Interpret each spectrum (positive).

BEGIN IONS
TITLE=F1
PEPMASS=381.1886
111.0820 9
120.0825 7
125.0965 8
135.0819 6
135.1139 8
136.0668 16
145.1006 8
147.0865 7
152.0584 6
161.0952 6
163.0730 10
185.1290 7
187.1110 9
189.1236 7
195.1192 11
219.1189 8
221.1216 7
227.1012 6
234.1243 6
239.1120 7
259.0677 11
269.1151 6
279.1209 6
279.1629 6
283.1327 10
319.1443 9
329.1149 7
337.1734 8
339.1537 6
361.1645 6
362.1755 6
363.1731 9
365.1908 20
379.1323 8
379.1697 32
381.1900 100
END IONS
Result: Fragments with one fitting formula: 145.1006 C11H13+, 125.0965 C8H13O+. It comes off at 3.0 min.

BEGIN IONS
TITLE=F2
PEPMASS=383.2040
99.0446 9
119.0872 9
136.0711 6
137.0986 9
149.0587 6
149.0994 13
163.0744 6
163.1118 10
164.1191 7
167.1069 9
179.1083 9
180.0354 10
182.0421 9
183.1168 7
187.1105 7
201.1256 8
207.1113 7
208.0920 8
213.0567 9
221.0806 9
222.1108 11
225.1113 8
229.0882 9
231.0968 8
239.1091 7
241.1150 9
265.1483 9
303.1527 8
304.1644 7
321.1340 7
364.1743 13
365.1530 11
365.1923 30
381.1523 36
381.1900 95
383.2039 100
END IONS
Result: Fragments with one fitting formula: 163.1118 C11H15O+, 99.0446 C5H7O2+. It comes off at 3.0 min.

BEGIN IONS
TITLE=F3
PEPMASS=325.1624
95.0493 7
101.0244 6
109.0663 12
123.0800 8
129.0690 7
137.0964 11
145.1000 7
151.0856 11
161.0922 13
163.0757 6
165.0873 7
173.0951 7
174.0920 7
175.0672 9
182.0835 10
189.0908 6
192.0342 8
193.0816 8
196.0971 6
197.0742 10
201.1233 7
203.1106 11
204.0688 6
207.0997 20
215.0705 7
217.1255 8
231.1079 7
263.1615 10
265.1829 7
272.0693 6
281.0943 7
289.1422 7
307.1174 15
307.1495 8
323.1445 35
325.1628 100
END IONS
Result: Tentative composition C15H26NaO6+. A better scan would help confirm this. It comes off at 2.7 min.

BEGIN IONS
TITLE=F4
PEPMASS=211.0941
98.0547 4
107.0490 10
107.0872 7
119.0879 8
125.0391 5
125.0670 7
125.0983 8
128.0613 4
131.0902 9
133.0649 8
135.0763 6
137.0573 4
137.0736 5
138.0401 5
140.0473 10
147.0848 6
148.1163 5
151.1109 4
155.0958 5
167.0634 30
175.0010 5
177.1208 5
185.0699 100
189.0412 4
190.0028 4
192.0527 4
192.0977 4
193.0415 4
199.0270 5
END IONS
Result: Tentative composition C9H16NaO4+. A better scan would help confirm this. Some main peaks are unassigned, so the spectrum may be mixed. It comes off at 2.9 min.

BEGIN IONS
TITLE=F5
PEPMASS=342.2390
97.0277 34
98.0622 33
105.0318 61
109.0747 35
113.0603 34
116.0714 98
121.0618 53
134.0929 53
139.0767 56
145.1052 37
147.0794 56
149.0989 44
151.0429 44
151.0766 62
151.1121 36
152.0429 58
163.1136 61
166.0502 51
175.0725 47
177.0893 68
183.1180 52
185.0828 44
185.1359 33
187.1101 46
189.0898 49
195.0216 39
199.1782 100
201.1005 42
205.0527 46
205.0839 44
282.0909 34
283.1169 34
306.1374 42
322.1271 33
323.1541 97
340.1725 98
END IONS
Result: Tentative composition C17H32N3O4+. A better scan would help confirm this. It comes off at 2.6 min.

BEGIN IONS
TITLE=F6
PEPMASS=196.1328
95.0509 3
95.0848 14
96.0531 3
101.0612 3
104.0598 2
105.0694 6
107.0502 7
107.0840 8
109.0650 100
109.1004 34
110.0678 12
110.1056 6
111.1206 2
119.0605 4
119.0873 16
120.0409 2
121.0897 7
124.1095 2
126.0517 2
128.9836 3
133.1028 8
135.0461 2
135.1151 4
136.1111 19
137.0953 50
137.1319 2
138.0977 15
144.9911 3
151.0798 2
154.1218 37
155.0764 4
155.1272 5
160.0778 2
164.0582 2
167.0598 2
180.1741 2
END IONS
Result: Composition C11H18NO2+; not identified further. A better scan would help confirm this. Estimated probability 0.97. It comes off at 3.0 min.
Assigned peaks: 95.0848: C7H11+ (loss of C4H7NO2); 105.0694: C8H9+ (loss of C3H9NO2); 109.0650: C7H9O+ (loss of C4H9NO); 109.1004: C8H13+ (loss of C3H5NO2); 137.0953: C9H13O+ (loss of C2H5NO); 154.1218: C9H16NO+ (loss of C2H2O)

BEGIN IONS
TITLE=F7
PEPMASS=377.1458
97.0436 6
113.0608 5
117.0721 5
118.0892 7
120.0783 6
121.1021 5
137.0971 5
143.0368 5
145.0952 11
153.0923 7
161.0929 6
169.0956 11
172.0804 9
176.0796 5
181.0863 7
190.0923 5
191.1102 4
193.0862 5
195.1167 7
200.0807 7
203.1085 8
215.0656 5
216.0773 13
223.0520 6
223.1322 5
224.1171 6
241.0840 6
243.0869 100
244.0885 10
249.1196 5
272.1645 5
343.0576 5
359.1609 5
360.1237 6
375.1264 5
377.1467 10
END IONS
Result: [M+H]+ of C17H20N4O6; best candidate, uncertain: Riboflavin, Cc1cc2nc3c(=O)[nH]c(=O)nc-3n(CC(O)C(O)C(O)CO)c2cc1C. Class: Pteridines and derivatives. Estimated probability 0.58. It comes off at 2.7 min.
Assigned peaks: 181.0863: C10H13O3+ (loss of C7H8N4O3); 193.0862: C11H13O3+ (loss of C6H8N4O3); 195.1167: C15H15+ (loss of C2H6N4O6); 200.0807: C11H10N3O+ (loss of C6H11NO5); 215.0656: C8H11N2O5+ (loss of C9H10N2O); 216.0773: C11H10N3O2+ (loss of C6H11NO4); 223.1322: C13H19O3+ (loss of C4H2N4O3); 224.1171: C14H14N3+ (loss of C3H7NO6); 377.1467: precursor
Chance of each structure for C17H20N4O6 [M+H]+: Riboflavin, Cc1cc2nc3c(=O)[nH]c(=O)nc-3n(CC(O)C(O)C(O)CO)c2cc1C, p=0.58; Cc1ccc2c(nc3c(=O)[nH]c(=O)nc-3n2CC(O)C(O)C(O)CO)c1C, p=0.06; none of these, p=0.36

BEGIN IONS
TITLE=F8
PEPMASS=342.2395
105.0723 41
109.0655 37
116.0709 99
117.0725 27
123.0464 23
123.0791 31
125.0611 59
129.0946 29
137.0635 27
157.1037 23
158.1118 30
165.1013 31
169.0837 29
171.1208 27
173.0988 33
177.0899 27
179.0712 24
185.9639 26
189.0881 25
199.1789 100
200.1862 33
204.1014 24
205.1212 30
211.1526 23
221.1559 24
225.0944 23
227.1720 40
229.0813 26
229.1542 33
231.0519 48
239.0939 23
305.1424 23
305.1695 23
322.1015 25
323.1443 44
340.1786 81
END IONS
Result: Composition C17H32N3O4+; not identified further. A better scan would help confirm this. It comes off at 2.7 min.

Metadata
Species: Atta texana
Acquired on: maXis
Method: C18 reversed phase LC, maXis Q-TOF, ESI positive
Material: fungus garden
Setting: fungus garden layer B
Extract: dichloromethane-methanol (2:1)
Project: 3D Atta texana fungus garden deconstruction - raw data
